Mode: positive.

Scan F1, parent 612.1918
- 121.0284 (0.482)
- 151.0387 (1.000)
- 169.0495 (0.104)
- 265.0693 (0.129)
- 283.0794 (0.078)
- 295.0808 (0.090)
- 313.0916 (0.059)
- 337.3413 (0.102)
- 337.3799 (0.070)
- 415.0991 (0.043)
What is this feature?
Main product ions: 151.0387 C8H7O3+, 121.0284 C7H5O2+. Tentatively COc1cc2ccc1OC1OC(COC(=O)c3ccc(cc3)OC3OC(COC2=O)C(O)C(O)C3O)C(O)C(O)C1O or a related isomer (C27H30O15, [M+NH4]+). Estimated probability 0.69. Observed at 4.3 min.
Chance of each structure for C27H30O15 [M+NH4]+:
- 0.69 COc1cc2ccc1OC1OC(COC(=O)c3ccc(cc3)OC3OC(COC2=O)C(O)C(O)C3O)C(O)C(O)C1O
- 0.31 something else

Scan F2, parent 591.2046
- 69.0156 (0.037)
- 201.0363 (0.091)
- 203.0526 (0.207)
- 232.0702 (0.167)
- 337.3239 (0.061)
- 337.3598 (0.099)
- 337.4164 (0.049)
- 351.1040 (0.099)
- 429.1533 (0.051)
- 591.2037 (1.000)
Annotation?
Best ion formula, uncertain: C27H36NaO13+. Estimated probability 0.87. Observed at 4.3 min.

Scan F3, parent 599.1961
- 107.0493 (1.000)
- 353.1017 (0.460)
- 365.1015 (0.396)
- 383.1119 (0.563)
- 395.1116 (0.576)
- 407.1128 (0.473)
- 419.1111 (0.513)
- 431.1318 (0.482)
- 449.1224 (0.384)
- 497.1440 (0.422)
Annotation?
[M+H]+ of C27H34O15, probably Phloretin + C-Hex, C-Hex, O=C(CCc1ccc(O)cc1)c1c(O)c(C2OC(CO)C(O)C(O)C2O)c(O)c(C2OC(CO)C(O)C(O)C2O)c1O. Class: Linear 1,3-diarylpropanoids. Estimated probability 0.75. Observed at 4.4 min.
Chance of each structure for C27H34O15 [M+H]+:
- 0.75 Phloretin + C-Hex, C-Hex, O=C(CCc1ccc(O)cc1)c1c(O)c(C2OC(CO)C(O)C(O)C2O)c(O)c(C2OC(CO)C(O)C(O)C2O)c1O
- 0.04 O=C(CCc1cc(C2OC(CO)C(O)C(O)C2O)c(O)c(C2OC(CO)C(O)C(O)C2O)c1)c1c(O)cc(O)cc1O
- 0.21 something else

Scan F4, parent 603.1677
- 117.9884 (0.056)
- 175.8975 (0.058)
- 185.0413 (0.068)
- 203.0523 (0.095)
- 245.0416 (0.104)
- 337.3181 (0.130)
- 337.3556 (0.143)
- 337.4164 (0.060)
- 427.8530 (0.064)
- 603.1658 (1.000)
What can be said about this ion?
Best ion formula, uncertain: C27H32NaO14+. Observed at 4.4 min.

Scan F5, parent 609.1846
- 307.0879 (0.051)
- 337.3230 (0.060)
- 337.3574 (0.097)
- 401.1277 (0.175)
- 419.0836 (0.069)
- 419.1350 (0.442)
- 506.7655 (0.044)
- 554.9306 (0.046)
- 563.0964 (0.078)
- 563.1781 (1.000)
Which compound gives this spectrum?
Best ion formula, uncertain: C28H33O15+. This scan alone may not settle the call. Estimated probability 0.66. Observed at 4.5 min.

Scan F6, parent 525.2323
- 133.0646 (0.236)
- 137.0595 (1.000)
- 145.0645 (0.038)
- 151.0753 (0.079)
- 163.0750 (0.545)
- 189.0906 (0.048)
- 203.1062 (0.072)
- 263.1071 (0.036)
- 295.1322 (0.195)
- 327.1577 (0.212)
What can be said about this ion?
Tentatively Secoisolariciresinol monoglucoside, COc1cc(CC(CO)C(COC2OC(CO)C(O)C(O)C2O)Cc2ccc(O)c(OC)c2)ccc1O or a related isomer (C26H36O11, [M+H]+). Class: Lignan glycosides. Estimated probability 0.51. Observed at 4.5 min.
Chance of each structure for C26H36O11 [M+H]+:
- 0.27 Secoisolariciresinol monoglucoside, COc1cc(CC(CO)C(COC2OC(CO)C(O)C(O)C2O)Cc2ccc(O)c(OC)c2)ccc1O
- 0.73 something else

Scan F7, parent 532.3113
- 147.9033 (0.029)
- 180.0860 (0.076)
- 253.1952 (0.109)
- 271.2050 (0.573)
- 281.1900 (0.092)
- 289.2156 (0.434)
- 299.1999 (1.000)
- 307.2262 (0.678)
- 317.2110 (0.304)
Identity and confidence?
Likely formula C26H42O10 ([M+NH4]+, ion C26H46NO10+). Class: Prenol lipids. Estimated probability 0.98. Observed at 4.6 min.

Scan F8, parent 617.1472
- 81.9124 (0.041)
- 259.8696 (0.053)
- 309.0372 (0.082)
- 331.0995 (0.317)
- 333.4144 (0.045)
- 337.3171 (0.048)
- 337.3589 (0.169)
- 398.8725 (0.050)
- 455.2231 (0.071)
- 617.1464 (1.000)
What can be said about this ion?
Main product ions: 331.0995 C12H20NaO9+, 309.0372 C15H10NaO6+. Composition C27H30NaO15+; not identified further. Observed at 4.6 min.

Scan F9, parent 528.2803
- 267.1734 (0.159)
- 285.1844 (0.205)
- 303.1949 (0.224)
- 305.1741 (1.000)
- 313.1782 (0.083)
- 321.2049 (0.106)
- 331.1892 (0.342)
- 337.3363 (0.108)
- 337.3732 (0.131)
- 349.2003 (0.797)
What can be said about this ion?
Likely formula C26H38O10 ([M+NH4]+, ion C26H42NO10+). Estimated probability 0.90. Observed at 4.6 min.
Chance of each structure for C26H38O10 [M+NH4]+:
- 0.16 C=C1C(=O)C23CC1CC(O)C2C1(C)CCCC(C)(C(=O)OC2OC(CO)C(O)C(O)C2O)C1C(O)C3
- 0.08 C=C1C(=O)C23CC1CCC2(O)C1(C)CCCC(C)(C(=O)OC2OC(CO)C(O)C(O)C2O)C1C(O)C3
- 0.76 something else

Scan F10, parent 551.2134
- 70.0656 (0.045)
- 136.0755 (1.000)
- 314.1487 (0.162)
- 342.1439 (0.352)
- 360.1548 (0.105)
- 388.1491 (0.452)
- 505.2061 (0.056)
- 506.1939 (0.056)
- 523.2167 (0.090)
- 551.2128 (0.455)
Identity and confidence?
Composition C27H35O12+; not identified further. This scan alone may not settle the call. Observed at 4.6 min.

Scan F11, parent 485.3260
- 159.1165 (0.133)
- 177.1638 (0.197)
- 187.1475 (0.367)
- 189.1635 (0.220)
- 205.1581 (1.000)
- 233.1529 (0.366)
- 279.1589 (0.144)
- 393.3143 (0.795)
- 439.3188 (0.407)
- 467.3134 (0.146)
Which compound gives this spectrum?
Assigned ions: 393.3143 C28H41O+, 205.1581 C14H21O+. Likely formula C30H44O5 ([M+H]+, ion C30H45O5+). Estimated probability 0.85. Observed at 4.6 min.

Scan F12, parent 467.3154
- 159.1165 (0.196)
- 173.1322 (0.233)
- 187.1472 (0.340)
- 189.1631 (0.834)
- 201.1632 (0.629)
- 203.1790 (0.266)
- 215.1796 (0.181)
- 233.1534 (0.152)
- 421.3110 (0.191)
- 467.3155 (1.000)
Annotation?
Composition C30H43O4+; not identified further. This scan alone may not settle the call. Estimated probability 0.98. Observed at 4.6 min.

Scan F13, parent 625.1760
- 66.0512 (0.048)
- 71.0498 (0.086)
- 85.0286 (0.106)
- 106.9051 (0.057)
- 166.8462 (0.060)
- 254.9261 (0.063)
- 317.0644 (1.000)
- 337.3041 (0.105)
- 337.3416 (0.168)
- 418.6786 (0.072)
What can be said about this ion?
Composition C28H33O16+; not identified further. This scan alone may not settle the call. Estimated probability 0.98. Observed at 4.7 min.

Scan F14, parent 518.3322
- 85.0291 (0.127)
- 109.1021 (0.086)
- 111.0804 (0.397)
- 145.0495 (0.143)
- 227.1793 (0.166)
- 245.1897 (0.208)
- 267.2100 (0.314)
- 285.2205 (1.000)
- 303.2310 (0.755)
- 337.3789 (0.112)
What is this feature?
Likely formula C26H44O9 ([M+NH4]+, ion C26H48NO9+). Much of the strong signal is not assigned to this ion. Observed at 4.7 min.

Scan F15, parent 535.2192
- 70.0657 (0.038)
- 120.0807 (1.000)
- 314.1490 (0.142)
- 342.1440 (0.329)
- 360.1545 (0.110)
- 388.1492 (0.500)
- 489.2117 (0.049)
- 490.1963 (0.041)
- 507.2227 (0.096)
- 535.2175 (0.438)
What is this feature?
Fragments: 388.1492 C19H22N3O6+, 342.1440 C18H20N3O4+, 314.1490 C17H20N3O3+, 120.0807 C8H10N+. Best ion formula, uncertain: C28H31N4O7+. Estimated probability 0.66. Observed at 5.1 min.

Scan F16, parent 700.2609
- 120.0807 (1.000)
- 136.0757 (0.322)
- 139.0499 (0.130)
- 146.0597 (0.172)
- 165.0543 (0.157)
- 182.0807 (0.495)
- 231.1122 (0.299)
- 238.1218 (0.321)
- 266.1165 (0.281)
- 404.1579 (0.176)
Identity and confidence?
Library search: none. Formula: undetermined. Low-mass fragments fit 139.0499 C6H7N2O2+, 120.0807 C8H10N+. Commonly read as 120.0807 (phenylalanine immonium), though other structures fit. Observed at 5.2 min.

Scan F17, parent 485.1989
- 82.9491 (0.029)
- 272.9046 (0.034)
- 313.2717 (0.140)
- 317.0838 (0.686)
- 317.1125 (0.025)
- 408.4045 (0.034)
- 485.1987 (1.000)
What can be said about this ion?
Best ion formula, uncertain: C21H34NaO11+. Estimated probability 0.75. Observed at 5.6 min.

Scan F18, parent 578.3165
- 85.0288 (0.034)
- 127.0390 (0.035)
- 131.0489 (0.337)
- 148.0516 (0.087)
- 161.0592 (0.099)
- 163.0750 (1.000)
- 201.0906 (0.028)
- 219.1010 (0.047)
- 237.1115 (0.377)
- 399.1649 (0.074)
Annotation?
Likely formula C27H44O12 ([M+NH4]+, ion C27H48NO12+). This scan alone may not settle the call. Estimated probability 0.74. Observed at 5.9 min.

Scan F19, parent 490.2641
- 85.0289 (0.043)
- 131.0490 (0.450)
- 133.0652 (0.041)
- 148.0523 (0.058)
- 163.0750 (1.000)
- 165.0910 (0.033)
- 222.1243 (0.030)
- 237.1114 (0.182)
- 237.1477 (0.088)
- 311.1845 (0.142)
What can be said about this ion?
Peaks explained: 311.1845 C17H27O5+, 237.1477 C14H21O3+, 237.1114 C13H17O4+, 163.0750 C10H11O2+, 131.0490 C9H7O+, 85.0289 C4H5O2+. Best ion formula, uncertain: C23H40NO10+. Estimated probability 0.68. Observed at 5.9 min.

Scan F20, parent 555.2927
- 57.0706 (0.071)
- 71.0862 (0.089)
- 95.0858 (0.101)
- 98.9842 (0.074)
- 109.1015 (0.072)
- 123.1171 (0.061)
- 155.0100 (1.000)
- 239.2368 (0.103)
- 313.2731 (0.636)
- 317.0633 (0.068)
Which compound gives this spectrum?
Probably LPI 16:0, C25H49O12P, as [M+H-H2O]+. Estimated probability 0.72. Observed at 7.0 min.

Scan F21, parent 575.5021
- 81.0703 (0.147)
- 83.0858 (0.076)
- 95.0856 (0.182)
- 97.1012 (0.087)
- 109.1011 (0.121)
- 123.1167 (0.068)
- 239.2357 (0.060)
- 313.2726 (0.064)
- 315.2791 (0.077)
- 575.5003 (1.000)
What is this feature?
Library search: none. Formula: undetermined. Low-mass fragments fit 123.1167 C9H15+, 109.1011 C8H13+, 97.1012 C7H13+, 95.0856 C7H11+, 83.0858 C6H11+, 81.0703 C6H9+. Observed at 7.3 min.

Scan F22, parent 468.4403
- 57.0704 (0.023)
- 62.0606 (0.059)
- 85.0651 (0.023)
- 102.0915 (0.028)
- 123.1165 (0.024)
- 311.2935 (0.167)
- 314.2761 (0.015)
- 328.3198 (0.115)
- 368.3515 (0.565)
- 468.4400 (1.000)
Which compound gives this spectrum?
Likely CCCCCCCCCCCCCCCCCC(=O)OCCN1C(C)(C)CC(O)CC1(C)C or a close isomer (C29H57NO3, [M+H]+). Class: Fatty Acyls. Estimated probability 0.70. Observed at 7.6 min.
Chance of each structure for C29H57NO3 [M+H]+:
- 0.70 CCCCCCCCCCCCCCCCCC(=O)OCCN1C(C)(C)CC(O)CC1(C)C
- 0.30 something else

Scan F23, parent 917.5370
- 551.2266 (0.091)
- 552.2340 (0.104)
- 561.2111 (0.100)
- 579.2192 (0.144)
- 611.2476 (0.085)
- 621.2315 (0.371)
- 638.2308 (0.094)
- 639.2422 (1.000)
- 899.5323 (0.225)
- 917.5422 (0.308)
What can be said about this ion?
Best ion formula, uncertain: C54H77O12+. Another ion of the same compound would help confirm this. Estimated probability 0.64. Observed at 7.9 min.

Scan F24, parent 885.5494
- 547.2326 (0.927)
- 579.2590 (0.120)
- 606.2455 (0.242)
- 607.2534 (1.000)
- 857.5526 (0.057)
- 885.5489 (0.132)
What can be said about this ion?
Tentatively Pheophytin-b, C=Cc1c(C)c2cc3nc(c4c5[nH]c(cc6nc(cc1[nH]2)C(C=O)=C6CC)c(C)c5C(=O)C4C(=O)OC)C(CCC(=O)OCC=C(C)CCCC(C)CCCC(C)CCCC(C)C)C3C or a related isomer (C55H72N4O6, [M+H]+). Class: Tetrapyrroles and derivatives. Estimated probability 0.67. Observed at 7.9 min.
Chance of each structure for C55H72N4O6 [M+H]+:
- 0.67 Pheophytin-b, C=Cc1c(C)c2cc3nc(c4c5[nH]c(cc6nc(cc1[nH]2)C(C=O)=C6CC)c(C)c5C(=O)C4C(=O)OC)C(CCC(=O)OCC=C(C)CCCC(C)CCCC(C)CCCC(C)C)C3C
- 0.33 something else

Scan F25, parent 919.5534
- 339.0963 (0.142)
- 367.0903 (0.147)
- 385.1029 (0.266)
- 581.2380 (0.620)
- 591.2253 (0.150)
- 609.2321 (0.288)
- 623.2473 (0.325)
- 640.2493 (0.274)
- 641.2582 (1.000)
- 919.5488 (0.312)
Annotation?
Likely formula C55H74N4O8 ([M+H]+, ion C55H75N4O8+). Class: Tetrapyrroles and derivatives. This scan alone may not settle the call. Estimated probability 0.72. Observed at 8.0 min.
Chance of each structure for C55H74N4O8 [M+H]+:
- 0.09 CCC1=C(C=O)c2cc3[nH]c(cc4nc(c5c6[nH]c(cc1n2)c(C)c6C(=O)C5C(=O)OC)C(CCC(=O)OCC=C(C)CCCC(C)CCCC(C)CCCC(C)C)C4C)c(C)c3C(O)CO (in silico)
- 0.04 CCC1=C(C)C2=CC3=NC(=C(C)C3=C(C)O)C=C3NC(=C4C5=NC(=CC1=N2)C(C)=C5C(=O)OC4(O)C(=O)OC)C(CCC(=O)OCC=C(C)CCCC(C)CCCC(C)CCCC(C)C)C3C
- 0.87 something else

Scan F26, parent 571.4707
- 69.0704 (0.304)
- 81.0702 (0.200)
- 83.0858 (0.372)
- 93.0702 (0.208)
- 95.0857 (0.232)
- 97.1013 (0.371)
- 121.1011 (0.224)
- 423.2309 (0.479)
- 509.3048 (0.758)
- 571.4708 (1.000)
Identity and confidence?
Assigned ions: 97.1013 C7H13+, 83.0858 C6H11+, 69.0704 C5H9+. Best ion formula, uncertain: C37H63O4+. Estimated probability 0.51. Observed at 8.0 min.

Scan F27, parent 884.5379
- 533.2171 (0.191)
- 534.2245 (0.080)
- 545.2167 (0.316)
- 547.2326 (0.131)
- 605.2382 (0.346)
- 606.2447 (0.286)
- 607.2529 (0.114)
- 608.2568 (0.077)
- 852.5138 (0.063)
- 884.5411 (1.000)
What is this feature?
Best ion formula, uncertain: C55H71N4O6+. The selected precursor is its M+1 isotope peak. Estimated probability 0.67. Observed at 8.0 min.

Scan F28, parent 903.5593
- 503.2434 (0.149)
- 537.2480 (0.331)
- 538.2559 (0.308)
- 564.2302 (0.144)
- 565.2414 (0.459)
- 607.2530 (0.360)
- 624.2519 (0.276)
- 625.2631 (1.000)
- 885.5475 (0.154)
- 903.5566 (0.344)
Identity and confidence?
Peaks explained: 625.2631 C35H37N4O7+, 607.2530 C35H35N4O6+, 538.2559 C29H36N3O7+. Tentatively C=Cc1c(C)c2cc3nc(c4c5nc(cc6[nH]c(cc1[nH]2)c(C)c6CC)C(C)=C5C(=O)OC4(O)C(=O)OC)C(CCC(=O)OCC=C(C)CCCC(C)CCCC(C)CCCC(C)C)C3C or a related isomer (C55H74N4O7, [M+H]+). Class: Tetrapyrroles and derivatives. Estimated probability 0.61. Observed at 8.2 min.
Chance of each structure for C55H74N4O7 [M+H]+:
- 0.61 C=Cc1c(C)c2cc3nc(c4c5nc(cc6[nH]c(cc1[nH]2)c(C)c6CC)C(C)=C5C(=O)OC4(O)C(=O)OC)C(CCC(=O)OCC=C(C)CCCC(C)CCCC(C)CCCC(C)C)C3C
- 0.39 something else

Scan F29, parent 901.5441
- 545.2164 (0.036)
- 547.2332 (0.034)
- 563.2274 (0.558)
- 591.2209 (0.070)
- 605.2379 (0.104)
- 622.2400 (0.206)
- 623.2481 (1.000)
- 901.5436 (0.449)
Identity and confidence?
Peaks explained: 623.2481 C35H35N4O7+, 605.2379 C35H33N4O6+, 563.2274 C33H31N4O5+. Tentatively C=CC1=C(C)C2=NC1=CC1=NC(=C(CC)C1=CO)C=c1[nH]c3c(c1C)C(=O)C(O)(C(=O)OC)C=3C1=NC(=C2)C(C)C1CCC(=O)OCC=C(C)CCCC(C)CCCC(C)CCCC(C)C or a related isomer (C55H72N4O7, [M+H]+). Estimated probability 0.51. Observed at 8.2 min.
Chance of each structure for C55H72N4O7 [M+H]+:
- 0.51 C=CC1=C(C)C2=NC1=CC1=NC(=C(CC)C1=CO)C=c1[nH]c3c(c1C)C(=O)C(O)(C(=O)OC)C=3C1=NC(=C2)C(C)C1CCC(=O)OCC=C(C)CCCC(C)CCCC(C)CCCC(C)C
- 0.49 something else

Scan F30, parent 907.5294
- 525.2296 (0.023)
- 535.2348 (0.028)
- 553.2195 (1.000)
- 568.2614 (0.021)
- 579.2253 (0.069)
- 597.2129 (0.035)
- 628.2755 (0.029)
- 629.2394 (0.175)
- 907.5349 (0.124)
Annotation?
Best ion formula, uncertain: C55H72N4NaO6+. Estimated probability 0.63. Observed at 8.3 min.
Chance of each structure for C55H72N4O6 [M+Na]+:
- 0.30 Pheophytin-b, C=Cc1c(C)c2cc3nc(c4c5[nH]c(cc6nc(cc1[nH]2)C(C=O)=C6CC)c(C)c5C(=O)C4C(=O)OC)C(CCC(=O)OCC=C(C)CCCC(C)CCCC(C)CCCC(C)C)C3C
- 0.70 something else

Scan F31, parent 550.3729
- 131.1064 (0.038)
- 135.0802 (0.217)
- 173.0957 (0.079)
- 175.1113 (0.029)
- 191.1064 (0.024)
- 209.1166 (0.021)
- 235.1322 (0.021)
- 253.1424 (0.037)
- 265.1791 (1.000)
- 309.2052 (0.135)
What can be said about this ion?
Peaks explained: 309.2052 C18H29O4+, 265.1791 C16H25O3+, 173.0957 C12H13O+, 135.0802 C9H11O+. [M+NH4]+ of C31H48O7; best candidate, uncertain: CCCCOCCOCC(O)COc1ccc(C(C)(C)c2ccc(OCC(O)COCCCC)cc2)cc1. Class: Benzene and substituted derivatives. Estimated probability 0.65. Observed at 8.3 min.
Chance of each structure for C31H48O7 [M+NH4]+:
- 0.65 CCCCOCCOCC(O)COc1ccc(C(C)(C)c2ccc(OCC(O)COCCCC)cc2)cc1
- 0.03 CC(C)COCCOCC(O)COc1ccc(C(C)(C)c2ccc(OCC(O)COCC(C)C)cc2)cc1 (in silico)
- 0.32 something else

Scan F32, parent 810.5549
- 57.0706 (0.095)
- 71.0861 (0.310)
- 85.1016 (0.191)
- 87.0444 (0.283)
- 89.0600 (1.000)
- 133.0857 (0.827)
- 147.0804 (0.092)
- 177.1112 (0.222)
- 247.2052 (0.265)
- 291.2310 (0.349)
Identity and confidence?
Tentatively CCCCCCCCCc1ccc(OCCOCCOCCOCCOCCOCCOCCOCCOCCOCCOCCOCCOCCO)cc1 or a related isomer (C41H76O14, [M+NH4]+). Estimated probability 0.52. Observed at 8.4 min.
Chance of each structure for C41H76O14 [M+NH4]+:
- 0.23 CCCCCCCCCc1ccc(OCCOCCOCCOCCOCCOCCOCCOCCOCCOCCOCCOCCOCCO)cc1
- 0.05 CCCCCCC(C)(C)c1ccc(OCCOCCOCCOCCOCCOCCOCCOCCOCCOCCOCCOCCOCCO)cc1
- 0.05 CCC(C)CCC(CC)c1ccc(OCCOCCOCCOCCOCCOCCOCCOCCOCCOCCOCCOCCOCCO)cc1
- 0.03 CCCCCC(C)(CC)c1ccc(OCCOCCOCCOCCOCCOCCOCCOCCOCCOCCOCCOCCOCCO)cc1
- 0.64 something else

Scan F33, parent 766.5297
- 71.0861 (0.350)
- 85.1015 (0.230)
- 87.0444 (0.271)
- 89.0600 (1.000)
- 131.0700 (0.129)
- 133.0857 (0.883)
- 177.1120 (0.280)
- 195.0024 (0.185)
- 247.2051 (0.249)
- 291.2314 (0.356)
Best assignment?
Fragment formulas: 291.2314 C19H31O2+, 133.0857 C6H13O3+, 89.0600 C4H9O2+, 71.0861 C5H11+. Tentatively CCCCCCCCCc1ccc(OCCOCCOCCOCCOCCOCCOCCOCCOCCOCCOCCOCCO)cc1 or a related isomer (C39H72O13, [M+NH4]+). Estimated probability 0.52. Observed at 8.4 min.
Chance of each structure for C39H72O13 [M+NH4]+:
- 0.33 CCCCCCCCCc1ccc(OCCOCCOCCOCCOCCOCCOCCOCCOCCOCCOCCOCCO)cc1
- 0.04 CCCCCCC(C)(C)c1ccc(OCCOCCOCCOCCOCCOCCOCCOCCOCCOCCOCCOCCO)cc1
- 0.63 something else

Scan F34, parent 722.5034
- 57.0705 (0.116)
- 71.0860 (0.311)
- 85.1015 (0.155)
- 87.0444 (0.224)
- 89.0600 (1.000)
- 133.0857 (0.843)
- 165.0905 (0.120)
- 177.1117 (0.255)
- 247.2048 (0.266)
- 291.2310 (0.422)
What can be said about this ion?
Tentatively CCCCCCCCCc1ccc(OCCOCCOCCOCCOCCOCCOCCOCCOCCOCCOCCO)cc1 or a related isomer (C37H68O12, [M+NH4]+). Class: Phenol ethers. Estimated probability 0.52. Observed at 8.4 min.
Chance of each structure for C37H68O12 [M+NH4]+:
- 0.37 CCCCCCCCCc1ccc(OCCOCCOCCOCCOCCOCCOCCOCCOCCOCCOCCO)cc1
- 0.11 CCCCCCC(C)(C)c1ccc(OCCOCCOCCOCCOCCOCCOCCOCCOCCOCCOCCO)cc1
- 0.06 CCC(C)CCC(CC)c1ccc(OCCOCCOCCOCCOCCOCCOCCOCCOCCOCCOCCO)cc1
- 0.46 something else

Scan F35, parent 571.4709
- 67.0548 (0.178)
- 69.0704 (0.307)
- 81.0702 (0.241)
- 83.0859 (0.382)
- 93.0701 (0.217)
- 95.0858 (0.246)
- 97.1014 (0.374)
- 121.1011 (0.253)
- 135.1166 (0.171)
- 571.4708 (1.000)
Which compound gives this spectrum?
Peaks explained: 121.1011 C9H13+, 97.1014 C7H13+, 83.0859 C6H11+, 69.0704 C5H9+. Best ion formula, uncertain: C37H63O4+. Observed at 8.4 min.

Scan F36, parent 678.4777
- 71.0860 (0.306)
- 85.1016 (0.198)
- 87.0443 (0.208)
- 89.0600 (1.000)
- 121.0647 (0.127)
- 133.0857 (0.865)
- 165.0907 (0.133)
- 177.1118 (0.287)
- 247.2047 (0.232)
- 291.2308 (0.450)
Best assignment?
Tentatively CCCCCCCCCc1ccc(OCCOCCOCCOCCOCCOCCOCCOCCOCCOCCO)cc1 or a related isomer (C35H64O11, [M+NH4]+). Estimated probability 0.52. Observed at 8.4 min.
Chance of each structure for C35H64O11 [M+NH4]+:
- 0.18 CCCCCCCCCc1ccc(OCCOCCOCCOCCOCCOCCOCCOCCOCCOCCO)cc1
- 0.14 CCCCCCC(C)(C)c1ccc(OCCOCCOCCOCCOCCOCCOCCOCCOCCOCCO)cc1
- 0.06 CC(C)CC(C)CC(C)c1ccc(OCCOCCOCCOCCOCCOCCOCCOCCOCCOCCO)cc1
- 0.62 something else

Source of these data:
Sample origin: Manihot esculenta
Instrument: Orbitrap Fusion
Run details: material: stem; setting: botanical garden, adult live plants
Project: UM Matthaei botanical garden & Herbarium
Keywords: Plant peptides
Accession: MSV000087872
